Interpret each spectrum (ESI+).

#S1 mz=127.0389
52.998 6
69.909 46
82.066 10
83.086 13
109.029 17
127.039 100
Best ion formula, uncertain: C6H7O3+. It comes off at 49 s. CE 30.

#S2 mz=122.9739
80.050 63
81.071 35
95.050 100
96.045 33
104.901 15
No confident formula. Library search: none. It comes off at 50 s. CE 30.

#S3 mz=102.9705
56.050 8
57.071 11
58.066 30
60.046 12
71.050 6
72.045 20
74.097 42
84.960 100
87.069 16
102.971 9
Precursor loses H2O to 84.960. No confident formula. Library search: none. It comes off at 50 s. CE 30.

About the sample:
Sample origin: Homo sapiens
Instrument: Agilent 6545 QTOF
Genotype: control (empty vector)
Strain: MDA-MB-231
Extract: 80% methanol
Material: breast cancer cells
Sample: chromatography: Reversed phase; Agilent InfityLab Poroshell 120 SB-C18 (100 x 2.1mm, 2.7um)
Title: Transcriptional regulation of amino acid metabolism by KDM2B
